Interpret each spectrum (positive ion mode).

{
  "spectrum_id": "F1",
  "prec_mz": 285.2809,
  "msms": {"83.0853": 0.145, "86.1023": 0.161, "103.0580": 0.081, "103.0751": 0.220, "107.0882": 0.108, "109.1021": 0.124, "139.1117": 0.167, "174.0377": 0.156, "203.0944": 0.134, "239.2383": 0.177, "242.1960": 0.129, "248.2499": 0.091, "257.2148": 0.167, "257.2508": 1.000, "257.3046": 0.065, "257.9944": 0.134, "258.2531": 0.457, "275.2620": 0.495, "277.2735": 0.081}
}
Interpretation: Precursor loses C2H4 to 257.2508, C2H6O to 239.2383. Low-mass fragments fit 83.0853 C6H11+. RT 12.2 min.

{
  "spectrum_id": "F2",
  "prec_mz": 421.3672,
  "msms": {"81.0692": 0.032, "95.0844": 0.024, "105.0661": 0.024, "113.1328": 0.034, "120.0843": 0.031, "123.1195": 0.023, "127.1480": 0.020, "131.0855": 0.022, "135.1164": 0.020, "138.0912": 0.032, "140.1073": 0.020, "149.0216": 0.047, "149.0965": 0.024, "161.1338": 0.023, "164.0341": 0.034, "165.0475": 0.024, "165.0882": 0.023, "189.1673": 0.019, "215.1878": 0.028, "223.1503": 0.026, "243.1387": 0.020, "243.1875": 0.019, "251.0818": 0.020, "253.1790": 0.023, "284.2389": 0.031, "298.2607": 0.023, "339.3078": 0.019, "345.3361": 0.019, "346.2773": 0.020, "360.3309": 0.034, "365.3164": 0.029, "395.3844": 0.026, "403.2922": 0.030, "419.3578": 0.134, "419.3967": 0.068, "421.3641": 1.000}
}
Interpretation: Low-mass fragments fit 161.1338 C12H17+, 131.0855 C10H11+, 127.1480 C9H19+, 113.1328 C8H17+. RT 12.2 min.

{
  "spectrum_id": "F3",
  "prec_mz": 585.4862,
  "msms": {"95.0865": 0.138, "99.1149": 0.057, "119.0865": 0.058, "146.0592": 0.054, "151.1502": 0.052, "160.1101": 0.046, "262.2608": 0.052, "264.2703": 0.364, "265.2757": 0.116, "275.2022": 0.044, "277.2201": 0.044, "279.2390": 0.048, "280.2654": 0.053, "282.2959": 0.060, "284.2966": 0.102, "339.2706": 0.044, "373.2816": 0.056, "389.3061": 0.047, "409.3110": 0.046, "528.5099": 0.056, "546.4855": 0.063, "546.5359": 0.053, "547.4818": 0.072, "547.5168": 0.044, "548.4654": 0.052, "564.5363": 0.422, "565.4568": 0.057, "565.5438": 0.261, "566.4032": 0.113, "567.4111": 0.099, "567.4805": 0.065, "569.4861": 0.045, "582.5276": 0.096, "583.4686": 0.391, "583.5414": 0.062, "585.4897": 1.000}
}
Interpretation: Ion formula C38H65O4+; adduct and structure open. A better scan would help confirm this. RT 12.2 min.

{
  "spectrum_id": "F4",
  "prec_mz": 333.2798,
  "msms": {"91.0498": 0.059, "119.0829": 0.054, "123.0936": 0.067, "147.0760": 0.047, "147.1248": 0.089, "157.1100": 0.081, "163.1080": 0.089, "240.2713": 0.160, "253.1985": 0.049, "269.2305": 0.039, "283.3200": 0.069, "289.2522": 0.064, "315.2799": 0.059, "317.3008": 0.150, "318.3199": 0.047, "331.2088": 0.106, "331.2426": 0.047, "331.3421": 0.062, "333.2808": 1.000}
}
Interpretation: Unassigned. RT 12.2 min.

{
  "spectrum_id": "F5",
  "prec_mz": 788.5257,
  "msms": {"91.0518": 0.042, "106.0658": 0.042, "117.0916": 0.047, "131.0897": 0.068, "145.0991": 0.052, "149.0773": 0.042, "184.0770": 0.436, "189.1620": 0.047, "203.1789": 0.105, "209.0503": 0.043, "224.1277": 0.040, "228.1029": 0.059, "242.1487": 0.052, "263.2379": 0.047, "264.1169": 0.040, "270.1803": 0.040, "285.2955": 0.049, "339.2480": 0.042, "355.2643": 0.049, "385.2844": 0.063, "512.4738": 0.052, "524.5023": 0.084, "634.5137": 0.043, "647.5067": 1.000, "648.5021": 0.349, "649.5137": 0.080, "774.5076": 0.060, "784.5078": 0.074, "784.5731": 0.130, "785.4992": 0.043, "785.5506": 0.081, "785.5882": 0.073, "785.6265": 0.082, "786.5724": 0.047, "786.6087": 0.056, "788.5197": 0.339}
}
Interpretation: Ion formula probably C45H75NO8P+. Likely class: Glycerophospholipids. RT 12.3 min.
Peaks: 106.0658 C7H8N+; 117.0916 C6H13O2+; 184.0770 C12H10NO+; 203.1789 C15H23+; 224.1277 C12H18NO3+; 228.1029 C14H14NO2+; 263.2379 C18H31O+; 524.5023 C33H66NO3+; 647.5067 C43H67O4+; 774.5076 C44H73NO8P+ (CH2 lost); 788.5197 precursor

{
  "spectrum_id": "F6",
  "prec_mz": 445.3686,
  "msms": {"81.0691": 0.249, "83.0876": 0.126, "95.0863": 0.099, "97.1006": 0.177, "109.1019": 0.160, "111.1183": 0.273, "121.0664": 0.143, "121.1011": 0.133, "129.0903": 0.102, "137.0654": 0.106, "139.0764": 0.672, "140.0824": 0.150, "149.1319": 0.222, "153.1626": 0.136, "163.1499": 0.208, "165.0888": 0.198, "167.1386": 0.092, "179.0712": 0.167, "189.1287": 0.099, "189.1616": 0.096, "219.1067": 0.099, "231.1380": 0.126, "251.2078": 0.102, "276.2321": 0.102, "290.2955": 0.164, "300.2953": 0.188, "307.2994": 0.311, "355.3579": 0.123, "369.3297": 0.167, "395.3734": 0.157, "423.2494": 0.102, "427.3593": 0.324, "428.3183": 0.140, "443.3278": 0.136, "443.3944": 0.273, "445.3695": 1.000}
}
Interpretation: Ion formula C29H49O3+; adduct and structure open. RT 12.3 min.

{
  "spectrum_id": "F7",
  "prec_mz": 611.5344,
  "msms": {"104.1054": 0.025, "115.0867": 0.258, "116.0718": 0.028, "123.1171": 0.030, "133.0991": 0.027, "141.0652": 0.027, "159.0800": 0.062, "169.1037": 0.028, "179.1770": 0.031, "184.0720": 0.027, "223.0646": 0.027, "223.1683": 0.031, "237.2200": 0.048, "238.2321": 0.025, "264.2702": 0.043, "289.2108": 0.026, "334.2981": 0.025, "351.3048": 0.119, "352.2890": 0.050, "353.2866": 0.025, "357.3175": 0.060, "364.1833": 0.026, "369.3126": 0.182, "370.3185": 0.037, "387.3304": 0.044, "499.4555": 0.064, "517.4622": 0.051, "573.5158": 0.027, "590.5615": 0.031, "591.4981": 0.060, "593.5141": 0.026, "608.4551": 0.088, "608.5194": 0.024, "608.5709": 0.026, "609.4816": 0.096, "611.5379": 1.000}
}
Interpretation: [M+H]+ of C36H70N2O5; probably NAOrn 15:0/16:0, CCCCCCCCCCCCCCC(=O)OC(CCCCCCCC)CCCCCCC(=O)NC(CCCN)C(=O)O or a near isomer. Likely class: Carboxylic acids and derivatives. RT 12.3 min.
Peaks: 115.0867 C5H11N2O+; 116.0718 C5H10NO2+; 123.1171 C9H15+; 141.0652 C6H9N2O2+; 159.0800 C11H11O+; 223.1683 C14H23O2+; 237.2200 C16H29O+; 264.2702 C18H34N+; 289.2108 C14H29N2O4+; 369.3126 C21H41N2O3+; 499.4555 C34H59O2+; 611.5379 precursor
Ranked candidates for C36H70N2O5 [M+H]+: NAOrn 15:0/16:0, CCCCCCCCCCCCCCC(=O)OC(CCCCCCCC)CCCCCCC(=O)NC(CCCN)C(=O)O (0.14); 5-amino-2-(9-decanoyloxyhenicosanoylamino)pentanoic acid, CCCCCCCCCCCCC(CCCCCCCC(=O)NC(CCCN)C(=O)O)OC(=O)CCCCCCCCC (0.04); other (0.82)

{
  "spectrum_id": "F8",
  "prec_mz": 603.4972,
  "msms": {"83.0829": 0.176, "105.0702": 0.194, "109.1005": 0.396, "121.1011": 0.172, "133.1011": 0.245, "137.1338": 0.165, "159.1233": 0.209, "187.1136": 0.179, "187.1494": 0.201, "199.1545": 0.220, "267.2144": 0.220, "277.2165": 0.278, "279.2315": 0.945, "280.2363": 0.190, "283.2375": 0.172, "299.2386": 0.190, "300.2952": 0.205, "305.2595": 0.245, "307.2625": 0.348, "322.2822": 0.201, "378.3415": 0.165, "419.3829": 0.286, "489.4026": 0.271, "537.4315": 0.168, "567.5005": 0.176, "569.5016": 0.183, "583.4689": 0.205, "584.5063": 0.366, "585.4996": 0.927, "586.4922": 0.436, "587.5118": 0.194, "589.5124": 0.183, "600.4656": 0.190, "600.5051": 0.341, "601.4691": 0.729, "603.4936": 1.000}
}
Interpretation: Low-mass fragments fit 159.1233 C6H15N4O+, 137.1338 C10H17+, 133.1011 C10H13+, 121.1011 C9H13+, 105.0702 C8H9+. RT 12.3 min.

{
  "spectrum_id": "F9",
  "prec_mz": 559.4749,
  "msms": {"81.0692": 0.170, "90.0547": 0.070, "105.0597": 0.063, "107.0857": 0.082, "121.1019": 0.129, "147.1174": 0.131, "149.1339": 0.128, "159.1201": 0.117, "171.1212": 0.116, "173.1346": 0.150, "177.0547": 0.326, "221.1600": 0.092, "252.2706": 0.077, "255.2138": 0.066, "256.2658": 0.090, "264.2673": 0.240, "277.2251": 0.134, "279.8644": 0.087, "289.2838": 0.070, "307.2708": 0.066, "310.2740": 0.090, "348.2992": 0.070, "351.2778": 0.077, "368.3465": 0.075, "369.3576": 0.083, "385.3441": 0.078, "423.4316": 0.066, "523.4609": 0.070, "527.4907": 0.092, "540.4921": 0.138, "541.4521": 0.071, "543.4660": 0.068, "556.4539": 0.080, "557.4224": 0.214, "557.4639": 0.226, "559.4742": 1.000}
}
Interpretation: Ion formula probably C36H63O4+. A better scan would help confirm this. RT 12.3 min.

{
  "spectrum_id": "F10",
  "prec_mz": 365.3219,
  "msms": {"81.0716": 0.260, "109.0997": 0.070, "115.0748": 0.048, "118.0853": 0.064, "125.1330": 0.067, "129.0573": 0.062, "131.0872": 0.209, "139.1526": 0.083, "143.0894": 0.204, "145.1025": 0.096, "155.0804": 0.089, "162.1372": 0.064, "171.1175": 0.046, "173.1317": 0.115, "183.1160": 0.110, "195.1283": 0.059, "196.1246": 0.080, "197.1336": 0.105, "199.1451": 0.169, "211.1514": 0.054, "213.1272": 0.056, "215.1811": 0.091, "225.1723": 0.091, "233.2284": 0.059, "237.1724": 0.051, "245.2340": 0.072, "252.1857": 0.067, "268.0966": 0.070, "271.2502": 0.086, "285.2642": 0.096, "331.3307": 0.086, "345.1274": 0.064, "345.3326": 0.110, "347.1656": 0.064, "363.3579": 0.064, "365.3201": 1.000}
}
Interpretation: Ion formula probably C27H41+. RT 12.4 min.

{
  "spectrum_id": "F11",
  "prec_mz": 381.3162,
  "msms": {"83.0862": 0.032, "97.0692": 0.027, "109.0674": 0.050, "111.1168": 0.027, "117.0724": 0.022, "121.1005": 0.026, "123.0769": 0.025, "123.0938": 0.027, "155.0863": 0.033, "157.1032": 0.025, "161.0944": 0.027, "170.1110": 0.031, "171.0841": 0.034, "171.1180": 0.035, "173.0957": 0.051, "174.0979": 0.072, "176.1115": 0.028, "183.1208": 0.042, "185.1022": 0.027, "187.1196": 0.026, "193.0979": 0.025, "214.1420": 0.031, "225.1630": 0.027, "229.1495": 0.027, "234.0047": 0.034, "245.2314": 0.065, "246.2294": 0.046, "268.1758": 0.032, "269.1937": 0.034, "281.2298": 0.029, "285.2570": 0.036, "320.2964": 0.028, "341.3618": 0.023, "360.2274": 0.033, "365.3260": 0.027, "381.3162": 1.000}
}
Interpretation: Ion formula probably C27H41O+. RT 12.4 min.

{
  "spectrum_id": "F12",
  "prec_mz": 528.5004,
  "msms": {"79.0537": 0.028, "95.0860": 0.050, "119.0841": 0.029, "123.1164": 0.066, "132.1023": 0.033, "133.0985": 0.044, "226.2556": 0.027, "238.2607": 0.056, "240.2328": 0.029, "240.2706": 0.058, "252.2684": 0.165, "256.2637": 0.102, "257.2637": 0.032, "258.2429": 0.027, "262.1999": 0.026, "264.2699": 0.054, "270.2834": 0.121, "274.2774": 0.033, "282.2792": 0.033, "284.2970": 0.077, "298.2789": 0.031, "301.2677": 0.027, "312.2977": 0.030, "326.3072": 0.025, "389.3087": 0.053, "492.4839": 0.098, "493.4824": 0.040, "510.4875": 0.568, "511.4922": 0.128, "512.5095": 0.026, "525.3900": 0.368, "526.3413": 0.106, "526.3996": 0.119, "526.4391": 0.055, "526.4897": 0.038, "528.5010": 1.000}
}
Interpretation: Tentatively the lipid Cer 32:0;O3 (C32H65NO4, [M+H]+). RT 12.4 min.
Peaks: 79.0537 C6H7+; 95.0860 C7H11+; 123.1164 C9H15+; 132.1023 C6H14NO2+; 240.2328 C15H30NO+; 240.2706 C16H34N+; 252.2684 C17H34N+; 256.2637 C16H34NO+; 258.2429 C15H32NO2+; 262.1999 C13H28NO4+; 264.2699 C18H34N+; 282.2792 C18H36NO+; 284.2970 C18H38NO+; 326.3072 C20H40NO2+; 510.4875 C32H64NO3+ (H2O lost); 528.5010 precursor

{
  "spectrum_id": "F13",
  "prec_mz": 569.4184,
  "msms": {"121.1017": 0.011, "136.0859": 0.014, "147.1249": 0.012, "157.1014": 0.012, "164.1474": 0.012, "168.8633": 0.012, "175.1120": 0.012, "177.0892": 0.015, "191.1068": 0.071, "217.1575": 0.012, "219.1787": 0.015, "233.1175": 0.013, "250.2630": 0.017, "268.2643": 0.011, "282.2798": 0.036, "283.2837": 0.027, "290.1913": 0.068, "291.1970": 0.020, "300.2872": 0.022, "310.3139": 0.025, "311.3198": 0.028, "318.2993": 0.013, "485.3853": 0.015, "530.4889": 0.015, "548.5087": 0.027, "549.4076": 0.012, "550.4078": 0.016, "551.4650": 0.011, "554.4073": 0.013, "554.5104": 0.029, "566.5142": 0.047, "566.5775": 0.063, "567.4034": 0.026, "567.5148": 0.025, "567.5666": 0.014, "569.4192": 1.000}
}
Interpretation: Low-mass fragments fit 157.1014 C12H13+, 147.1249 C5H15N4O+, 121.1017 C9H13+. RT 12.4 min.

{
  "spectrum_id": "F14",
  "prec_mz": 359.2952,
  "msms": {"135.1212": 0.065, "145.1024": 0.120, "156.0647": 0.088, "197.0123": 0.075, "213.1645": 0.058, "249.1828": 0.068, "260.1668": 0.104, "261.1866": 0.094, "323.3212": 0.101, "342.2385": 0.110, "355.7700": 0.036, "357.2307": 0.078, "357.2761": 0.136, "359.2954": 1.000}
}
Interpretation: Ion formula probably C24H39O2+. RT 12.4 min.

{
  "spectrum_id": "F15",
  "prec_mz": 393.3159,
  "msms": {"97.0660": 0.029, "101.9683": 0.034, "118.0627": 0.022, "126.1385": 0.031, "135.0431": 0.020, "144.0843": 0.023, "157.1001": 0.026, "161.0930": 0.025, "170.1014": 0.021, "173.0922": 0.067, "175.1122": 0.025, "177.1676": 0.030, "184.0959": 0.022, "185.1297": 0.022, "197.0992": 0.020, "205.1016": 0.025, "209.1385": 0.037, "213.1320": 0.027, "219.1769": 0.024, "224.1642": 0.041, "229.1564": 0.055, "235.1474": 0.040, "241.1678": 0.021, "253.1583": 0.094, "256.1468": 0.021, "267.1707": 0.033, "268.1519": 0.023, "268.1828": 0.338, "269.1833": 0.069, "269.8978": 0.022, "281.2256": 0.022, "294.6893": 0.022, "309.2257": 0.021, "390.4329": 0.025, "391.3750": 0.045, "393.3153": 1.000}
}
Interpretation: Ion formula probably C28H41O+. A better scan would help confirm this. RT 12.5 min.
Peaks: 97.0660 C6H9O+; 175.1122 C12H15O+; 205.1016 C16H13+; 235.1474 C18H19+; 253.1583 C18H21O+; 268.1828 C19H24O+•; 281.2256 C21H29+; 393.3153 precursor
Ranked candidates for C28H40O [M+H]+: Ergosta-4,6,8(14),22-tetraen-3-one, CC(C)C(C)C=CC(C)C1CCC2=C3C=CC4=CC(=O)CCC4(C)C3CCC21C (0.29); other (0.71)

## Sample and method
Organism: Mus musculus
Acquired on: maXis
Sample metadata: strain: C57Bl/6; time: 6 months; extract: ethanol-water (9:1); method: reverse phase C18, ESI positive, maXis Impact HD; health: NASH, obesity, CD8KO; treatment: high-fat diet; genotype: Cd8a knockout; material: feces; antibiotics: none
Data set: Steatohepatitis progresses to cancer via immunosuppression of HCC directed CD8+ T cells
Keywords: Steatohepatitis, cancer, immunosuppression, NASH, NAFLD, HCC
